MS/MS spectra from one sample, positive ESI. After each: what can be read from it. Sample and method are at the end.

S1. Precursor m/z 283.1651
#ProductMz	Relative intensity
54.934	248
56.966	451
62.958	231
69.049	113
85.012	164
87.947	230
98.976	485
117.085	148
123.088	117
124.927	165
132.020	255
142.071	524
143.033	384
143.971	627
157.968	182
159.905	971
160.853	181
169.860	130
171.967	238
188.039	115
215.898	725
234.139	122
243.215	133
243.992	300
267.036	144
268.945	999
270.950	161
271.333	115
Ion formula probably C14H23N2O4+. This scan alone may not settle the call. Much of the strong signal is not assigned to this ion. Observed at 58.0 min.

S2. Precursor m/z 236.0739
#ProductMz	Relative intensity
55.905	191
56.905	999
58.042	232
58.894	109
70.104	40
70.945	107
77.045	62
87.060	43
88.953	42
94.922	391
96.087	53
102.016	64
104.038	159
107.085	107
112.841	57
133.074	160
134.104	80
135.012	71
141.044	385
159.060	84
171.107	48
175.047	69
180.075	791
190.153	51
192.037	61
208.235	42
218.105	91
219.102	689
No formula scored well. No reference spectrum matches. Observed at 58.0 min.

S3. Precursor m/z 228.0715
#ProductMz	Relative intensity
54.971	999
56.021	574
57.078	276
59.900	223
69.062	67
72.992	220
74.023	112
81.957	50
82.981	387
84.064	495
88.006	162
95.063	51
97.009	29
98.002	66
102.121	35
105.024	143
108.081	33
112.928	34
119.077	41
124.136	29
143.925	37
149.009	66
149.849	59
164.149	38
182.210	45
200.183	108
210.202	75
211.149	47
No formula scored well. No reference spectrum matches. Observed at 58.0 min.

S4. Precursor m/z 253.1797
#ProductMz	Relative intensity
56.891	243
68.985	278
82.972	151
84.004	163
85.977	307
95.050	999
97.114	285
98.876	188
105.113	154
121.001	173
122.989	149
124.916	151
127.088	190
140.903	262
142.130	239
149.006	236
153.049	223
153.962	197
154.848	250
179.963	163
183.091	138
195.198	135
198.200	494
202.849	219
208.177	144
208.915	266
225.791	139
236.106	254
Ion formula probably C15H25O3+. This scan alone may not settle the call. Much of the strong signal is not assigned to this ion. Observed at 58.0 min.

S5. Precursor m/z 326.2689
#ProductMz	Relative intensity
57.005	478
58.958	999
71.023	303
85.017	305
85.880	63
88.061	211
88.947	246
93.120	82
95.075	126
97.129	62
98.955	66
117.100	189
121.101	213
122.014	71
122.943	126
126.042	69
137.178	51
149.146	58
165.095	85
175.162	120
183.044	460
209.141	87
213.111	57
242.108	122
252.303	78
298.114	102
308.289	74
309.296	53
Ion formula probably C19H36NO3+. Much of the strong signal is not assigned to this ion. Observed at 58.0 min.

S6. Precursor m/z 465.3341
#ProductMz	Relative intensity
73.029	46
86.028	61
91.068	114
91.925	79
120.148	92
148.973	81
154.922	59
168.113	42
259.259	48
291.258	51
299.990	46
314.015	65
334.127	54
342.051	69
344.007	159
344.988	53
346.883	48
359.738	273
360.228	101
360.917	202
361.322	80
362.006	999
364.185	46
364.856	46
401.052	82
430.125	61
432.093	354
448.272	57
Ion formula probably C26H50KO4+. Another ion of the same compound would help confirm this. Much of the strong signal is not assigned to this ion. Observed at 58.0 min.

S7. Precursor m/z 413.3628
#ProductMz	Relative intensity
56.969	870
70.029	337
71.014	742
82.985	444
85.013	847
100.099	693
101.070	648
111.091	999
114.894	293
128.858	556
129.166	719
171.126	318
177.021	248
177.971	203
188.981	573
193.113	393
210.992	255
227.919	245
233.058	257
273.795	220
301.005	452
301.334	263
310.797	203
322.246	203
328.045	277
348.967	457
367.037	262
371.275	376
No formula scored well. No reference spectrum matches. Observed at 58.0 min.

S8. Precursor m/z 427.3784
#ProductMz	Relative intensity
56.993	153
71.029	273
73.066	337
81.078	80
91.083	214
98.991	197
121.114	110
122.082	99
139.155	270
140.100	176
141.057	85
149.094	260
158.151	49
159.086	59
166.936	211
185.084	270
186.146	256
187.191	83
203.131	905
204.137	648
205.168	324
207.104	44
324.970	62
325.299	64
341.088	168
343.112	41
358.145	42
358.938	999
Composition C26H51O4+; not identified further. This scan alone may not settle the call. Much of the strong signal is not assigned to this ion. Observed at 58.0 min.

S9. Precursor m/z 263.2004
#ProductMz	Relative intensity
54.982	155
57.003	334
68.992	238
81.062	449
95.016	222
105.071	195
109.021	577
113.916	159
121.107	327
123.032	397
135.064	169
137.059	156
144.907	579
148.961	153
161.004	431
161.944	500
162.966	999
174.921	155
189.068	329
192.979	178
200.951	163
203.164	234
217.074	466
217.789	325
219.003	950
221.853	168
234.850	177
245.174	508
Ion formula probably C17H27O2+. This scan alone may not settle the call. Much of the strong signal is not assigned to this ion. Observed at 58.0 min.

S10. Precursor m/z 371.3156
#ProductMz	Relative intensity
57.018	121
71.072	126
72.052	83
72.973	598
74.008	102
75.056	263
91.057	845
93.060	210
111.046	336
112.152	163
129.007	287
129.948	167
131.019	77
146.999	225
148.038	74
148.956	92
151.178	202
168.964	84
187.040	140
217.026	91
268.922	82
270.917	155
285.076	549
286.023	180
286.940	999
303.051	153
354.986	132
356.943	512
Ion formula probably C22H43O4+. Another ion of the same compound would help confirm this. Much of the strong signal is not assigned to this ion. Observed at 58.0 min.

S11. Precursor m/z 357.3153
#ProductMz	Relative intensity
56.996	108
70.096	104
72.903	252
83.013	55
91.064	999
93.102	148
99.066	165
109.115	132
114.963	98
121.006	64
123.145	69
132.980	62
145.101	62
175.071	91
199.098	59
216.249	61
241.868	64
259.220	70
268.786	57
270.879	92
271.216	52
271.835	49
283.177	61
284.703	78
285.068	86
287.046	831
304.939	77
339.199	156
No formula scored well. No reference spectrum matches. Observed at 58.0 min.

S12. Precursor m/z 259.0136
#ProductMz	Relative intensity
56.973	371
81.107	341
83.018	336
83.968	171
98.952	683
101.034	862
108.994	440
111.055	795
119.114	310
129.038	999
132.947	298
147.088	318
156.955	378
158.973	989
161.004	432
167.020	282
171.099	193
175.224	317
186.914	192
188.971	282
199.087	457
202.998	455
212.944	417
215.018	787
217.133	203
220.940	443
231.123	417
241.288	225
No formula scored well. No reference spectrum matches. Observed at 58.0 min.

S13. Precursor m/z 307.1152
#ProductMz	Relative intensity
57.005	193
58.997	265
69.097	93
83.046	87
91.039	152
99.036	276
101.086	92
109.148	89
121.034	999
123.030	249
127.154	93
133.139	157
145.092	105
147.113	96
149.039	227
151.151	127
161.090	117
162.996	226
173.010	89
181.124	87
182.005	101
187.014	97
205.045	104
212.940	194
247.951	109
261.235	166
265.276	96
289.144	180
Composition C14H20NaO6+; not identified further. Another ion of the same compound would help confirm this. Much of the strong signal is not assigned to this ion. Observed at 58.0 min.

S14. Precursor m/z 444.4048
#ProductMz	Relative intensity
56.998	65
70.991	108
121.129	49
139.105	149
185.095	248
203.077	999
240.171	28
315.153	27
Composition C26H54NO4+; not identified further. This scan alone may not settle the call. Much of the strong signal is not assigned to this ion. Observed at 58.0 min.

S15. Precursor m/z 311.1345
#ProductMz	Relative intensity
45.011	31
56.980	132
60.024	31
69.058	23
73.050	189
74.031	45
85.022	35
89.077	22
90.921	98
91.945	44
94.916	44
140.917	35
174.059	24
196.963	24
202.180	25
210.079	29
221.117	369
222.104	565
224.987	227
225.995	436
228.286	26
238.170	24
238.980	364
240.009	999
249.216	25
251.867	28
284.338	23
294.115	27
Likely siloxane background ion. This scan alone may not settle the call. Estimated probability 0.93. Observed at 58.0 min.

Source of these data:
Organism or sample type: Homo sapiens
Acquired on: Orbitrap Eclipse
Preparation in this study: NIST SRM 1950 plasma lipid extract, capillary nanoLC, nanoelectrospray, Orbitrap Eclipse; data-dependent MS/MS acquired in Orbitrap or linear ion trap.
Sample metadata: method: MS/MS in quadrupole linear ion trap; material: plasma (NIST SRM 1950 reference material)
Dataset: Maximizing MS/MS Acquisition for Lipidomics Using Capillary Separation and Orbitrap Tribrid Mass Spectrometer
